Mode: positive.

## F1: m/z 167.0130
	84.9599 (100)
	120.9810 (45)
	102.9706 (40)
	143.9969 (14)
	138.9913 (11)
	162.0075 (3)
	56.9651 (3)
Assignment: Reads as inorganic or metal-containing ion. Confidence 0.80. Observed at 30 s.

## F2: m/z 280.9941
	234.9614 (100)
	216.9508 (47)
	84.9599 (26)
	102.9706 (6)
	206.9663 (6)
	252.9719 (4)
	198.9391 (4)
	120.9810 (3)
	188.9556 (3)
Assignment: Reads as inorganic or metal-containing ion. Confidence 0.80. Observed at 36 s.

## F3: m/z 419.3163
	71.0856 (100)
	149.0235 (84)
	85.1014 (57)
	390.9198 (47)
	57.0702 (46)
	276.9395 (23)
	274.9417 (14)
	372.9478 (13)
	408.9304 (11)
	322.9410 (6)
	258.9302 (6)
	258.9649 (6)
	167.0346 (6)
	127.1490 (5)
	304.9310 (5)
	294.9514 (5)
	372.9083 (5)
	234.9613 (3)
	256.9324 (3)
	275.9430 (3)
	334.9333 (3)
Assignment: Ion C26H43O4+, likely [M+H]+ of C26H42O4; structure open. Class: Benzene and substituted derivatives. A better scan would help confirm this. Confidence 0.92. Observed at 37 s.
Annotated peaks: 167.0346 = C8H7O4+; 149.0235 = C8H5O3+; 127.1490 = C9H19+; 85.1014 = C6H13+; 71.0856 = C5H11+; 57.0702 = C4H9+
Structure candidates for C26H42O4 [M+H]+, most likely first: Diisononyl phthalate, CC(C)CCCCCCOC(=O)c1ccccc1C(=O)OCCCCCCC(C)C: 30%; Bis(3,5,5-trimethylhexyl) phthalate, CC(CCOC(=O)c1ccccc1C(=O)OCCC(C)CC(C)(C)C)CC(C)(C)C: 8%; Maxacalcitol, C=C1C(=CC=C2CCCC3(C)C2CCC3C(C)OCCC(C)(C)O)CC(O)CC1O: 5%; bis(2,4-dimethylheptyl) benzene-1,2-dicarboxylate, CCCC(C)CC(C)COC(=O)c1ccccc1C(=O)OCC(C)CC(C)CCC: 3%; CC(C)CCCCCCCOC(=O)c1ccccc1C(=O)OCCCCCC(C)C: 3%; none of these: 51%

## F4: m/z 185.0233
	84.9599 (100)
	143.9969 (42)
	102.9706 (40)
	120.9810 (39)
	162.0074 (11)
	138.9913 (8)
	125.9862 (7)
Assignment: Reads as calcium adduct ion (CaC5H9N2O3+). Confidence 0.93. Observed at 38 s.

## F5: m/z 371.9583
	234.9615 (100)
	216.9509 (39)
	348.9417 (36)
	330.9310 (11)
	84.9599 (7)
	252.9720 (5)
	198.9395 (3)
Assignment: Reads as inorganic or metal-containing ion. Confidence 0.80. Observed at 38 s.

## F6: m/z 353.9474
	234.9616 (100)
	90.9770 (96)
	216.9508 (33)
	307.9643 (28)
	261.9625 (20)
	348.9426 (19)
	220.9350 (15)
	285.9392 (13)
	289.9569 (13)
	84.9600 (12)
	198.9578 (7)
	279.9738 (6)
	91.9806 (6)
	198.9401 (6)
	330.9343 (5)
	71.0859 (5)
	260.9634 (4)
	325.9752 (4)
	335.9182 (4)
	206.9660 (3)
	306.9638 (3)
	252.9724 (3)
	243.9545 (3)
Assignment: Reads as inorganic or metal-containing ion. A better scan would help confirm this. Confidence 0.78. Observed at 38 s.

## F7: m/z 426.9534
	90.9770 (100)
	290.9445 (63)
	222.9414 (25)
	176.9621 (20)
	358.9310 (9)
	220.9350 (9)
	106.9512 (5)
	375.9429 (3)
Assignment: Reads as inorganic or metal-containing ion. Confidence 0.80. Observed at 39 s.

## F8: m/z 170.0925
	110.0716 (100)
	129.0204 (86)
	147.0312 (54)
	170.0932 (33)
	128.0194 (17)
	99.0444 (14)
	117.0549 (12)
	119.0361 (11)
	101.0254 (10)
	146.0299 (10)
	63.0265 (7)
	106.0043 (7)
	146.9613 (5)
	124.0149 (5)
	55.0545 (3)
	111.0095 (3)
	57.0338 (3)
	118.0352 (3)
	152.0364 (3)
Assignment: Ion C7H12N3O2+, likely [M+H]+ of C7H11N3O2; structure open. Observed at 40 s.

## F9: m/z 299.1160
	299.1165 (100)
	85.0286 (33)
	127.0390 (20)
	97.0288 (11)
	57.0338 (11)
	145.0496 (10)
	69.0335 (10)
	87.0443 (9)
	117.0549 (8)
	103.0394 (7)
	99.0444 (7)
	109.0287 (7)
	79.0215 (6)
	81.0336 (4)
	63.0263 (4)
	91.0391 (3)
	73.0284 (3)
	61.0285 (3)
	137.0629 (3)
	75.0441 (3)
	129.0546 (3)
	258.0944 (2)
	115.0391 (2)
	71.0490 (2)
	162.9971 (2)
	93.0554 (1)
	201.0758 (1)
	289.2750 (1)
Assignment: Tentative formulas, best first: C11H23O7S+ (score 0.71, explains 100%); C13H20N2O4P+ (score 0.27, explains 89%). Top candidate: [M+H]+ of C11H22O7S. If C11H23O7S+: main product ions: 201.0758 C9H13O5+, 145.0496 C6H9O4+, 137.0629 C5H13O2S+, 129.0546 C6H9O3+, 127.0390 C6H7O3+, 117.0549 C5H9O3+, 115.0391 C5H7O3+, 109.0287 C6H5O2+, 103.0394 C4H7O3+, 99.0444 C5H7O2+, 97.0288 C5H5O2+, 93.0554 C3H9O3+, 91.0391 C3H7O3+, 87.0443 C4H7O2+, 85.0286 C4H5O2+, 81.0336 C5H5O+, 79.0215 C2H7OS+, 75.0441 C3H7O2+, 73.0284 C3H5O2+, 71.0490 C4H7O+, 69.0335 C4H5O+, 63.0263 C2H7S+, 61.0285 C2H5O2+, 57.0338 C3H5O+. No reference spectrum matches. Observed at 41 s.

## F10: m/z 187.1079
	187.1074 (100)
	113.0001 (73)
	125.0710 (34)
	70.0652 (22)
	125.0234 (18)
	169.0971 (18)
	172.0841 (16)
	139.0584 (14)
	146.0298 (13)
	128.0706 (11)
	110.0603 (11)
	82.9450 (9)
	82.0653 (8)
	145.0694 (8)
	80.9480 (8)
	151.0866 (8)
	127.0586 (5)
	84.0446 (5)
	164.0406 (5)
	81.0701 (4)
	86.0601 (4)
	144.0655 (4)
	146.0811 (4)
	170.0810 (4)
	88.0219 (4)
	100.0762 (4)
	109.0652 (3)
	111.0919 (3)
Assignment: Best ion formula, uncertain: C8H15N2O3+. Observed at 44 s.

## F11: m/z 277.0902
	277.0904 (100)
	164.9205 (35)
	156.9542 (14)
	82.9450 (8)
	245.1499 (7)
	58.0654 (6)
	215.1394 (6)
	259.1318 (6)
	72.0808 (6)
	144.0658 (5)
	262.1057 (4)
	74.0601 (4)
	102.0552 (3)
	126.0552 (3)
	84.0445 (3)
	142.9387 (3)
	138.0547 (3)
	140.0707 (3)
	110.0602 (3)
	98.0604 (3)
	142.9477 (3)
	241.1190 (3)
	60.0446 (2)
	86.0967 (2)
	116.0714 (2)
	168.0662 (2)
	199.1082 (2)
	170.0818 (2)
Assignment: Best ion formula, uncertain: C9H18NaO8+. This ion alone may not settle the call. Observed at 45 s.

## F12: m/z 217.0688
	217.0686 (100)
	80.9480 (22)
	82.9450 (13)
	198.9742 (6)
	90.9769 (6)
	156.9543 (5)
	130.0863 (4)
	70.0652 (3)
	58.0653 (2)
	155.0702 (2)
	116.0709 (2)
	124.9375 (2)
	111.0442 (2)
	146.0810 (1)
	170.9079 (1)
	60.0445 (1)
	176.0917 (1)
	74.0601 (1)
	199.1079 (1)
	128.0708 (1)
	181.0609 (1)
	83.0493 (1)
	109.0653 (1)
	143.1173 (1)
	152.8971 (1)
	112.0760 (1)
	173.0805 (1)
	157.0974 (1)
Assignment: By mass alone: 155.0702 C8H11O3+, 70.0652 C4H8N+, 58.0653 C3H8N+. No formula scored well. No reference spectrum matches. Observed at 46 s.

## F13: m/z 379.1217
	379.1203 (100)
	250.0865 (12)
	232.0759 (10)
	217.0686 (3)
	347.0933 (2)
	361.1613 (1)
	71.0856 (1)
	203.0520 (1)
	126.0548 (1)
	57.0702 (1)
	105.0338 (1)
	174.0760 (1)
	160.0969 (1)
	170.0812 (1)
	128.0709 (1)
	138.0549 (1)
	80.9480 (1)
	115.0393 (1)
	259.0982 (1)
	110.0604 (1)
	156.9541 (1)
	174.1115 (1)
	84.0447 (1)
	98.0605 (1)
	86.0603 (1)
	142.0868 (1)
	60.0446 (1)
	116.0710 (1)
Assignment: Losses from the precursor: C6H10O5 to 217.0686. By mass alone: 170.0812 C8H12NO3+, 160.0969 C7H14NO3+, 142.0868 C7H12NO2+, 138.0549 C7H8NO2+, 128.0709 C6H10NO2+, 126.0548 C6H8NO2+, 115.0393 C5H7O3+, 110.0604 C6H8NO+, 98.0605 C5H8NO+, 86.0603 C4H8NO+, 84.0447 C4H6NO+, 71.0856 C5H11+, 57.0702 C4H9+. No formula scored well. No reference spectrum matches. Observed at 49 s.

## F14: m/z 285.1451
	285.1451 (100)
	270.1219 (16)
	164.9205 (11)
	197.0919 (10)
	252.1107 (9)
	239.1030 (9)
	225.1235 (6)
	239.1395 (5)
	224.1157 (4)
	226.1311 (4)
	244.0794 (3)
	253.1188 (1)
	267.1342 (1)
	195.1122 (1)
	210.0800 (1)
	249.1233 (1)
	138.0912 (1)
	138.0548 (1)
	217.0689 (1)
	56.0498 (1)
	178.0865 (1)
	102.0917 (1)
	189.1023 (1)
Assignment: [M+H]+ of C13H20N2O5, probably Palythene, CC=CNC1=C(OC)C(=NCC(=O)O)CC(O)(CO)C1. Confidence 0.75. Observed at 51 s.
Annotated peaks: 285.1451 = C13H21N2O5+ precursor; 270.1219 = C12H18N2O5+•; 267.1342 = C13H19N2O4+ (H2O lost); 253.1188 = C12H17N2O4+ (CH4O lost); 252.1107 = C12H16N2O4+•; 249.1233 = C13H17N2O3+ (2 H2O lost); 239.1395 = C12H19N2O3+ (CH2O2 lost); 239.1030 = C11H15N2O4+ (C2H6O lost); 226.1311 = C11H18N2O3+•; 225.1235 = C11H17N2O3+ (*N=C1CC(O)(CO)CC(NC=CC)=C1OC); 224.1157 = C11H16N2O3+•; 197.0919 = C9H13N2O3+ (C4H8O2 lost); 195.1122 = C10H15N2O2+ (C3H6O3 lost); 138.0912 = C8H12NO+; 138.0548 = C7H8NO2+
Structure candidates for C13H20N2O5 [M+H]+, most likely first: Palythene, CC=CNC1=C(OC)C(=NCC(=O)O)CC(O)(CO)C1: 75%; none of these: 25%

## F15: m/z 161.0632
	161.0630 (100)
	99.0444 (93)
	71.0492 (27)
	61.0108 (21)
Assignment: Best ion formula, uncertain: C7H13O2S+. Confidence 0.84. Observed at 55 s.
Annotated peaks: 161.0630 = C7H13O2S+ precursor; 99.0444 = C5H7O2+ (C2H6S lost); 71.0492 = C4H7O+ (C3H6OS lost); 61.0108 = C2H5S+
Structure candidates for C7H13O2S [M]+, most likely first: [(E)-4-methoxy-4-oxobut-2-enyl]-dimethylsulfanium, COC(=O)C=CC[S+](C)C: 10%; C=C(C[S+](C)C)C(=O)OC (in silico): 5%; CC(=O)C(=O)CC[S+](C)C (in silico): 4%; none of these: 81%

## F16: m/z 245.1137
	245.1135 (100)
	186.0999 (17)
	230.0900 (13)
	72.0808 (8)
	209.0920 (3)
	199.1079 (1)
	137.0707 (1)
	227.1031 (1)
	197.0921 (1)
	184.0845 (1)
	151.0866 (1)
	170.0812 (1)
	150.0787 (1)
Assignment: [M+H]+ of C10H16N2O5, probably Palythine, COC1=C(NCC(=O)O)CC(O)(CO)CC1=N. Class: Carboxylic acids and derivatives. Confidence 0.78. Observed at 56 s.
Annotated peaks: 245.1135 = C10H17N2O5+ precursor; 230.0900 = C9H14N2O5+•; 227.1031 = C10H15N2O4+ (H2O lost); 209.0920 = C10H13N2O3+ (2 H2O lost); 199.1079 = C9H15N2O3+ (CH2O2 lost); 197.0921 = C9H13N2O3+ (CH4O2 lost); 151.0866 = C8H11N2O+ (C2H6O4 lost); 137.0707 = C7H9N2O+; 72.0808 = C4H10N+
Structure candidates for C10H16N2O5 [M+H]+, most likely first: Palythine, COC1=C(NCC(=O)O)CC(O)(CO)CC1=N: 78%; none of these: 22%

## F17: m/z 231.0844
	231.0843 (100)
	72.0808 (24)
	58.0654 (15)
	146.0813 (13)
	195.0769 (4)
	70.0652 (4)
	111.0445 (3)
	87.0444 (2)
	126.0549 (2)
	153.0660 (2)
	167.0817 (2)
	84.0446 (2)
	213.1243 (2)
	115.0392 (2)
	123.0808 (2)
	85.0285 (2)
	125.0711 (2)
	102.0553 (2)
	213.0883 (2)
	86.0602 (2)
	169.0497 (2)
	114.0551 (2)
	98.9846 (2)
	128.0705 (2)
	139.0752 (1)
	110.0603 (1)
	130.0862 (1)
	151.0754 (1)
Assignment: By mass alone: 167.0817 C8H11N2O2+, 153.0660 C7H9N2O2+, 128.0705 C6H10NO2+, 126.0549 C6H8NO2+, 125.0711 C6H9N2O+, 114.0551 C5H8NO2+, 110.0603 C6H8NO+, 102.0553 C4H8NO2+, 87.0444 C4H7O2+, 86.0602 C4H8NO+, 85.0285 C4H5O2+, 84.0446 C4H6NO+, 72.0808 C4H10N+, 70.0652 C4H8N+, 58.0654 C3H8N+. Commonly read as 70.0652 (proline immonium), though other structures fit. No formula scored well. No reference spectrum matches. Observed at 57 s.

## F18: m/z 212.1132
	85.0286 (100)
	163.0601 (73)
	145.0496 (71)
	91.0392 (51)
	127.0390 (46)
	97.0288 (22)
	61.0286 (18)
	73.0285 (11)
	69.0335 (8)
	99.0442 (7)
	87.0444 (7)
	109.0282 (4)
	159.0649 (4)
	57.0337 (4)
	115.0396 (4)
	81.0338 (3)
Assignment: Tentatively Methyl beta-galactoside, COC1OC(CO)C(O)C(O)C1O or a related isomer (C7H14O6, [M+NH4]+). Class: Organooxygen compounds. Confidence 0.50. Observed at 59 s.
Annotated peaks: 163.0601 = C6H11O5+ (CH7NO lost); 145.0496 = C6H9O4+ (CH9NO2 lost); 127.0390 = C6H7O3+ (CH11NO3 lost); 109.0282 = C6H5O2+; 99.0442 = C5H7O2+; 97.0288 = C5H5O2+; 91.0392 = C3H7O3+; 87.0444 = C4H7O2+; 85.0286 = C4H5O2+; 73.0285 = C3H5O2+; 69.0335 = C4H5O+; 61.0286 = C2H5O2+
Structure candidates for C7H14O6 [M+NH4]+, most likely first: Methyl beta-galactoside, COC1OC(CO)C(O)C(O)C1O: 50%; 1-(5-hydroxy-4-methoxy-1,3-dioxan-2-yl)ethane-1,2-diol, COC1OC(C(O)CO)OCC1O: 11%; none of these: 39%

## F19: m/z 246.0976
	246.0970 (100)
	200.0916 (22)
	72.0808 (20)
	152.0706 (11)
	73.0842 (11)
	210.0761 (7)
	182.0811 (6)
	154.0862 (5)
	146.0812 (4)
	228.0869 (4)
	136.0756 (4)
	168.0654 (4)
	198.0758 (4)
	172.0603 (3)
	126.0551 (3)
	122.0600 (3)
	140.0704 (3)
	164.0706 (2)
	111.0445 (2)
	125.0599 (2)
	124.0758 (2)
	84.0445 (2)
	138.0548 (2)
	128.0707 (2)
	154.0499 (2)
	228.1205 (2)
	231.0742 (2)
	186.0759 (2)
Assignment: Tentatively Mycosporine glycine, COC1=C(NCC(=O)O)CC(O)(CO)CC1=O or a related isomer (C10H15NO6, [M+H]+). Confidence 0.50. Observed at 60 s.
Annotated peaks: 246.0970 = C10H16NO6+ precursor; 228.0869 = C10H14NO5+ (H2O lost); 210.0761 = C10H12NO4+ (2 H2O lost); 200.0916 = C9H14NO4+ (CH2O2 lost); 198.0758 = C9H12NO4+ (CH4O2 lost); 186.0759 = C8H12NO4+ (C2H4O2 lost); 182.0811 = C9H12NO3+ (CH2O2 + H2O lost); 172.0603 = C7H10NO4+ (C3H6O2 lost); 168.0654 = C8H10NO3+ (C2H6O3 lost); 164.0706 = C9H10NO2+ (CH6O4 lost); 154.0862 = C8H12NO2+ (C2H4O4 lost); 154.0499 = C7H8NO3+ (C3H8O3 lost); 152.0706 = C8H10NO2+ (C2H6O4 lost); 146.0812 = C6H12NO3+; 140.0704 = C7H10NO2+; 138.0548 = C7H8NO2+; 136.0756 = C8H10NO+; 128.0707 = C6H10NO2+; 126.0551 = C6H8NO2+; 125.0599 = C7H9O2+; 124.0758 = C7H10NO+; 122.0600 = C7H8NO+; 111.0445 = C6H7O2+; 84.0445 = C4H6NO+; 72.0808 = C4H10N+
Structure candidates for C10H15NO6 [M+H]+, most likely first: Mycosporine glycine, COC1=C(NCC(=O)O)CC(O)(CO)CC1=O: 27%; O=C(O)CCC(C(=O)O)N1CCCC1C(=O)O: 3%; none of these: 70%

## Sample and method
Listed for the study as a whole: environmental samples, Synechococcus
Mass spectrometer: Q Exactive
Method: positive mode, Q Exactive, MS2 DDA
Material: marine DOM extract with 5 ug/mL algae extract added
Study: DOM LCMS Interlab Ring Trial - Lab 2
Keywords: Interlab DOM LCMS ring trial
Accession: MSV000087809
